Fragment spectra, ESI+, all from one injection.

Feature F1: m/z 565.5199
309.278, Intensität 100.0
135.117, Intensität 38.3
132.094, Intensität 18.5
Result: Composition C36H69O4+; not identified further. Estimated probability 0.96. Retention 9.1 min.
Peak formulas, by exact mass: 132.094 = C10H12+•; 135.117 = C10H15+; 309.278 = C20H37O2+

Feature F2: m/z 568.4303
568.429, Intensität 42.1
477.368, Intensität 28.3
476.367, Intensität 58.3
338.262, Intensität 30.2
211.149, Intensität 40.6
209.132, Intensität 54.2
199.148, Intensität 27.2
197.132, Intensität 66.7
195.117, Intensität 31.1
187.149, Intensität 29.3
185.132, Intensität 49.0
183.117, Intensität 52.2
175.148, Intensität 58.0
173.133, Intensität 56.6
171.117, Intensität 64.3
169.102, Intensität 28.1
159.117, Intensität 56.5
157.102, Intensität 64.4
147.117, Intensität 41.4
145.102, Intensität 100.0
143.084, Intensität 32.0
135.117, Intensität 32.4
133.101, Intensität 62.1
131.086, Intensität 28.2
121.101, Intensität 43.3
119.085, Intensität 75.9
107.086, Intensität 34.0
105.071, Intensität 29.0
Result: Low-mass fragments fit 173.133 C13H17+, 171.117 C13H15+, 169.102 C13H13+, 159.117 C12H15+, 157.102 C12H13+, 147.117 C11H15+, 145.102 C11H13+, 135.117 C10H15+, 133.101 C10H13+, 131.086 C10H11+, 119.085 C9H11+, 107.086 C8H11+, 105.071 C8H9+. Formula candidates: C31H58N3O6+ 0.12. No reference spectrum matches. Retention 9.7 min.

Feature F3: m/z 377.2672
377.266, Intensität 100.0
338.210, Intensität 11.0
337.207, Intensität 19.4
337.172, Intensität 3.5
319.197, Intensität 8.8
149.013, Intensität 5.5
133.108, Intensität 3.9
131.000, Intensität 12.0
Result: Composition C21H38NaO4+; not identified further. Another ion of the same compound would help confirm this. Retention 8.1 min.

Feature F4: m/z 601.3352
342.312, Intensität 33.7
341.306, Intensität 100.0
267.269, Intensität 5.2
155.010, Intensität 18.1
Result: Probably LPI 18:0, C27H53O12P, as [M+H]+. Estimated probability 0.78. Retention 7.4 min.
Peak formulas, by exact mass: 155.010 = C3H8O5P+; 267.269 = C18H35O+; 341.306 = C21H41O3+

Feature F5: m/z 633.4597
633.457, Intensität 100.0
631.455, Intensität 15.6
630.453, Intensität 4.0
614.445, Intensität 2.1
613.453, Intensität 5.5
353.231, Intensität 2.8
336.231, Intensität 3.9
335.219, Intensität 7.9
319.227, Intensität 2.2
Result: Best ion formula, uncertain: C32H66NaO10+. Another ion of the same compound would help confirm this. Retention 8.5 min.

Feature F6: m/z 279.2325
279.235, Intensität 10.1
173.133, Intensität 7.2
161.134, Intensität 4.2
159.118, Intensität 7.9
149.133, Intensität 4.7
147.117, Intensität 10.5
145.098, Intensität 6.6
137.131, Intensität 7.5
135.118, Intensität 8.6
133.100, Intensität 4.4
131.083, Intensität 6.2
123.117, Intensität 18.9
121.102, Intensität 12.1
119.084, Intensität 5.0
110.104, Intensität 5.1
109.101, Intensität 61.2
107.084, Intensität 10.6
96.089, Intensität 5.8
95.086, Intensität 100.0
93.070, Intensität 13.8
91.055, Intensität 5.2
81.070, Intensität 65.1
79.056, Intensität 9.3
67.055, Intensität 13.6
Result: Probably FA 18:3, C18H30O2, as [M+H]+. Estimated probability 0.82. Retention 8.2 min.
Peak formulas, by exact mass: 67.055 = C5H7+; 81.070 = C6H9+; 91.055 = C7H7+; 93.070 = C7H9+; 95.086 = C7H11+; 107.084 = C8H11+; 109.101 = C8H13+; 121.102 = C9H13+; 123.117 = C9H15+; 147.117 = C11H15+; 149.133 = C11H17+; 279.235 = precursor

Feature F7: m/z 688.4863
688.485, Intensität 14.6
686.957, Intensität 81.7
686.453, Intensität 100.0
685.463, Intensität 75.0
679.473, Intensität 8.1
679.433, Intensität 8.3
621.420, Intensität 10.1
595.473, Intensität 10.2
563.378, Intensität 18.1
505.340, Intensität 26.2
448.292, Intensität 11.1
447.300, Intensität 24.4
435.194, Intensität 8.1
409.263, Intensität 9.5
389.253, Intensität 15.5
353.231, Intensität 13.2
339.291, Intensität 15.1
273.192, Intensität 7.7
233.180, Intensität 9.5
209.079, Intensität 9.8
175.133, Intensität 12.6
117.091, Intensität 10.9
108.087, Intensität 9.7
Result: Best ion formula, uncertain: C37H71NO8P+. A better scan would help confirm this. Retention 9.5 min.

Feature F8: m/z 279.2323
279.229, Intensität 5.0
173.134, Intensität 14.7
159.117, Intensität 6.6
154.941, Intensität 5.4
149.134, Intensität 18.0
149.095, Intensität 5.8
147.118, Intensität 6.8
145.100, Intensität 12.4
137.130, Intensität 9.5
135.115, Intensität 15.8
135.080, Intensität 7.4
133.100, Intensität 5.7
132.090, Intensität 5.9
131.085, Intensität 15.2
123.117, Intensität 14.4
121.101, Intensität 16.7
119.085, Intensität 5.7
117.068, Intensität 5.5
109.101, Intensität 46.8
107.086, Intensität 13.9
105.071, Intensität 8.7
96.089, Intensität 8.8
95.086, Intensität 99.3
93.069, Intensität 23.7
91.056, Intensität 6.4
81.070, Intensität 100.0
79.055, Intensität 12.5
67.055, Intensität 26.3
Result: Probably FA 18:3, C18H30O2, as [M+H]+. Estimated probability 0.82. Retention 7.1 min.
Peak formulas, by exact mass: 67.055 = C5H7+; 79.055 = C6H7+; 81.070 = C6H9+; 93.069 = C7H9+; 95.086 = C7H11+; 107.086 = C8H11+; 109.101 = C8H13+; 119.085 = C9H11+; 121.101 = C9H13+; 123.117 = C9H15+; 131.085 = C10H11+; 133.100 = C10H13+; 135.080 = C9H11O+; 145.100 = C11H13+; 147.118 = C11H15+; 149.134 = C11H17+; 279.229 = precursor

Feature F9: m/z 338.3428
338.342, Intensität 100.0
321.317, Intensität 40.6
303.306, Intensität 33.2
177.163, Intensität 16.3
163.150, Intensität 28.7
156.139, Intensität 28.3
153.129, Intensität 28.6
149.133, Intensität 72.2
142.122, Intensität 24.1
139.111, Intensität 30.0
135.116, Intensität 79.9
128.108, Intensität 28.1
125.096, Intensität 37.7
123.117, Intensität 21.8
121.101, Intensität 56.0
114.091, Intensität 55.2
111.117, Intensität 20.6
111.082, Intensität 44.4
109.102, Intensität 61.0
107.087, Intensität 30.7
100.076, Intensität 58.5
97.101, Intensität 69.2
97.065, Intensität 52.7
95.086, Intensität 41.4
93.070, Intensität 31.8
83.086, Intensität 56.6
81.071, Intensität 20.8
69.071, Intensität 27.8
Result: Ion C22H44NO+, likely [M+H]+ of C22H43NO; structure open. Estimated probability 0.96. Retention 9.7 min.
Peak formulas, by exact mass: 69.071 = C5H9+; 81.071 = C6H9+; 83.086 = C6H11+; 93.070 = C7H9+; 95.086 = C7H11+; 97.065 = C6H9O+; 97.101 = C7H13+; 100.076 = C5H10NO+; 107.087 = C8H11+; 109.102 = C8H13+; 111.082 = C7H11O+; 111.117 = C8H15+; 114.091 = C6H12NO+; 121.101 = C9H13+; 123.117 = C9H15+; 125.096 = C8H13O+; 128.108 = C7H14NO+; 135.116 = C10H15+; 139.111 = C9H15O+; 142.122 = C8H16NO+; 149.133 = C11H17+; 156.139 = C9H18NO+; 177.163 = C13H21+; 303.306 = C22H39+ (H2O + NH3 lost); 321.317 = C22H41O+ (NH3 lost); 338.342 = precursor

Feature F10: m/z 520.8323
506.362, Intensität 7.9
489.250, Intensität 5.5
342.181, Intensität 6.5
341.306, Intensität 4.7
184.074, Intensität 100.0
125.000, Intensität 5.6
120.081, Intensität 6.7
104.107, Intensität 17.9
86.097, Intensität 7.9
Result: Low-mass fragments fit 120.081 C8H10N+, 104.107 C5H14NO+, 86.097 C5H12N+. Formula: undetermined. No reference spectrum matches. Retention 7.6 min.

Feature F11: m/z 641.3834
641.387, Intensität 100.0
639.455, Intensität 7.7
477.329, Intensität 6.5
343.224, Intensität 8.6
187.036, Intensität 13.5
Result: Best ion formula, uncertain: C34H58O9P+. Another ion of the same compound would help confirm this. Estimated probability 0.60. Retention 8.0 min.
Peak formulas, by exact mass: 187.036 = C4H12O6P+; 343.224 = C15H36O6P+; 641.387 = precursor

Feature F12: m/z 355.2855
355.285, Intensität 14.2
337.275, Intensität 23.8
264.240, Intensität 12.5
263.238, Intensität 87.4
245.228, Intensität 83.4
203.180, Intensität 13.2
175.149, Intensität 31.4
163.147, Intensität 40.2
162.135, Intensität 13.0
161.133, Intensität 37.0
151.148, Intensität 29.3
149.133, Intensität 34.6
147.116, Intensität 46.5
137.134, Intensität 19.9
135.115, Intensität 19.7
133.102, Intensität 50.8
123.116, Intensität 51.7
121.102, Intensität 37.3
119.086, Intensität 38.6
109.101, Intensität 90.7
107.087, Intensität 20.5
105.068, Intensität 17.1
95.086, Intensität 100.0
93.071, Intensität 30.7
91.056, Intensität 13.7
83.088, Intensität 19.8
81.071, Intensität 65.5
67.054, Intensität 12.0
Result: Ion C21H39O4+, likely [M+H]+ of C21H38O4; structure open. Estimated probability 0.95. Retention 8.1 min.
Peak formulas, by exact mass: 67.054 = C5H7+; 81.071 = C6H9+; 93.071 = C7H9+; 95.086 = C7H11+; 107.087 = C8H11+; 109.101 = C8H13+; 119.086 = C9H11+; 121.102 = C9H13+; 123.116 = C9H15+; 133.102 = C10H13+; 147.116 = C11H15+; 149.133 = C11H17+; 151.148 = C11H19+; 161.133 = C12H17+; 163.147 = C12H19+; 175.149 = C13H19+; 245.228 = C18H29+; 263.238 = C18H31O+ (C3H8O3 lost); 337.275 = C21H37O3+ (H2O lost); 355.285 = precursor

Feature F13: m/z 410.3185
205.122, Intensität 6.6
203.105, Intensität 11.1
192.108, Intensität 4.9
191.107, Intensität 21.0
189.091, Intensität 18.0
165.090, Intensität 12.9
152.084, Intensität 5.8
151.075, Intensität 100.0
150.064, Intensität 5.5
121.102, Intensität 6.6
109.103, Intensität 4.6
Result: Low-mass fragments fit 121.102 C9H13+. Formula candidates: C24H45NO2P+ 0.10. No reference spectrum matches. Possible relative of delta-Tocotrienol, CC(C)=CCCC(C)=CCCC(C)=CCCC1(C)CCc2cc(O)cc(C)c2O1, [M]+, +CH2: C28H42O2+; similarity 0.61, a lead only. Retention 9.9 min.

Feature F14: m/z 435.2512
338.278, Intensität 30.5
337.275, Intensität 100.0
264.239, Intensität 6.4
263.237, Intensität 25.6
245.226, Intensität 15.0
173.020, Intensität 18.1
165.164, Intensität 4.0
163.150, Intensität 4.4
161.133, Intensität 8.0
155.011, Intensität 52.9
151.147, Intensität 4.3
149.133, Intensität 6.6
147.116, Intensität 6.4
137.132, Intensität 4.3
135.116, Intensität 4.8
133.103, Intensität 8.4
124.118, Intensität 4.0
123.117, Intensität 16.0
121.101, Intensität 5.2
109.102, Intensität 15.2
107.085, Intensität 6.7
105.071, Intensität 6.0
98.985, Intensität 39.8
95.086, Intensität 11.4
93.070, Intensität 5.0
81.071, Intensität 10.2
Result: Tentatively the lipid LPA 18:2 (C21H39O7P, [M+H]+). Estimated probability 0.58. Retention 7.1 min.
Peak formulas, by exact mass: 93.070 = C7H9+; 95.086 = C7H11+; 98.985 = H4O4P+; 105.071 = C8H9+; 107.085 = C8H11+; 109.102 = C8H13+; 121.101 = C9H13+; 123.117 = C9H15+; 135.116 = C10H15+; 137.132 = C10H17+; 147.116 = C11H15+; 149.133 = C11H17+; 151.147 = C11H19+; 155.011 = C3H8O5P+; 161.133 = C12H17+; 165.164 = C12H21+; 173.020 = C3H10O6P+; 245.226 = C18H29+; 263.237 = C18H31O+; 337.275 = C21H37O3+ (H3PO4 lost)

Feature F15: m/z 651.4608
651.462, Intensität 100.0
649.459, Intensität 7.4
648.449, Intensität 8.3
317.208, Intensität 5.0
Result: Best ion formula, uncertain: C39H64NaO6+. A better scan would help confirm this. Retention 9.9 min.

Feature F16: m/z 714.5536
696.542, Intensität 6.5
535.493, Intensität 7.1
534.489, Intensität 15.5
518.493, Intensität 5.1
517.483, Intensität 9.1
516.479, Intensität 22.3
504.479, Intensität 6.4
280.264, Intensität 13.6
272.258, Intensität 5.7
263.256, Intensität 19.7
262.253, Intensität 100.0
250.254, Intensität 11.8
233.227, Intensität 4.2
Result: Tentatively the lipid HexCer 34:2;O3 (C40H75NO9, [M+H]+). Estimated probability 0.53. Retention 9.9 min.
Peak formulas, by exact mass: 233.227 = C17H29+; 250.254 = C17H32N+; 262.253 = C18H32N+; 272.258 = C16H34NO2+; 280.264 = C18H34NO+; 504.479 = C33H62NO2+; 516.479 = C34H62NO2+; 518.493 = C34H64NO2+; 534.489 = C34H64NO3+; 696.542 = C40H74NO8+ (H2O lost)

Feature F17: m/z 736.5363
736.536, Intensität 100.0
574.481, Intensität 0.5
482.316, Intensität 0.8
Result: Best ion formula, uncertain: C40H75NNaO9+. A better scan would help confirm this. Retention 10.0 min.

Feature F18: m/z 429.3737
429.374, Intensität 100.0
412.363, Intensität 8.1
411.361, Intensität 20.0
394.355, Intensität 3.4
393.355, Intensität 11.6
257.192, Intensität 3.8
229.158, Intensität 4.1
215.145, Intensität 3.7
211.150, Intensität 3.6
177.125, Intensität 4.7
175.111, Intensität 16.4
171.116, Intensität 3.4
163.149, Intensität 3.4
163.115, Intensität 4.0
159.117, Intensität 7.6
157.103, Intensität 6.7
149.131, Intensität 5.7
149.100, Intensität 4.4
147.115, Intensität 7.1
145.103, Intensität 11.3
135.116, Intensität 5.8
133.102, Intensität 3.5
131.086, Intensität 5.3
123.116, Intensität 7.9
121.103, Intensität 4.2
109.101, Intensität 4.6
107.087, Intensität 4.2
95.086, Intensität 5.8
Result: Ion C29H49O2+, likely [M+H]+ of C29H48O2; structure open. Estimated probability 0.78. Retention 9.9 min.
Peak formulas, by exact mass: 95.086 = C7H11+; 107.087 = C8H11+; 109.101 = C8H13+; 123.116 = C9H15+; 131.086 = C10H11+; 133.102 = C10H13+; 135.116 = C10H15+; 159.117 = C12H15+; 163.149 = C12H19+; 171.116 = C13H15+; 175.111 = C12H15O+; 229.158 = C16H21O+; 257.192 = C18H25O+; 411.361 = C29H47O+ (H2O lost); 429.374 = precursor
Ranked candidates for C29H48O2 [M+H]+: CCC(CCC(C)C1CCC2C3C(=O)C=C4CC(O)CCC4(C)C3CCC12C)C(C)C: 12%; CCC(CCC(C)C1CCC2C3C(C=O)=C4CC(O)CCC4(C)C3CCC12C)C(C)C: 8%; Stigmastane-3,6-dione, CCC(CCC(C)C1CCC2C3CC(=O)C4CC(=O)CCC4(C)C3CCC12C)C(C)C: 4%; not listed: 76%

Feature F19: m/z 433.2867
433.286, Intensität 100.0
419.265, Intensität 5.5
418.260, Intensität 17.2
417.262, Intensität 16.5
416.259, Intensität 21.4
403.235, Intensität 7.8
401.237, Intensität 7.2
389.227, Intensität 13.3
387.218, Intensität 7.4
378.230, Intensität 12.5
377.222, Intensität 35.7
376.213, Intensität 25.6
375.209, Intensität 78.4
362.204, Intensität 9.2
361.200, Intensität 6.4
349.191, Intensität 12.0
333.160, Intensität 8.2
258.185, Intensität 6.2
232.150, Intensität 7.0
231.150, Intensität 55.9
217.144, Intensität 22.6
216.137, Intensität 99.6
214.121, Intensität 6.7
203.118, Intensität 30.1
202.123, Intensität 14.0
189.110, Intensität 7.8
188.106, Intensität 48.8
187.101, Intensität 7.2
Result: [M+H]+ of C28H36N2O2; best candidate, uncertain: CCOc1ccc2c(c1)C(C)=CC(C)(C)N2c1cc(OCC)cc2c1NC(C)(C)C=C2C. A better scan would help confirm this. Estimated probability 0.66. Retention 9.3 min.
Peak formulas, by exact mass: 188.106 = C12H14NO+; 202.123 = C13H16NO+; 203.118 = C12H15N2O+; 214.121 = C14H16NO+; 216.137 = C14H18NO+; 231.150 = C14H19N2O+; 258.185 = C17H24NO+; 333.160 = C21H21N2O2+; 349.191 = C22H25N2O2+ (C6H12 lost); 375.209 = C24H27N2O2+ (C4H10 lost); 377.222 = C24H29N2O2+ (C4H8 lost); 378.230 = C24H30N2O2+•; 403.235 = C26H31N2O2+ (C2H6 lost); 416.259 = C28H34NO2+ (NH3 lost); 418.260 = C27H34N2O2+•; 433.286 = precursor
Ranked candidates for C28H36N2O2 [M+H]+: CCOc1ccc2c(c1)C(C)=CC(C)(C)N2c1cc(OCC)cc2c1NC(C)(C)C=C2C: 66%; not listed: 34%

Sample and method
Source given for the study: food metagenome
Mass spectrometer: maXis
Material: food and beverage
Method: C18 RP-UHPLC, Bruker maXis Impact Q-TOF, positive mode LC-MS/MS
Extract: ethanol
Data set: Global Foodomics dataset 3500
Accession: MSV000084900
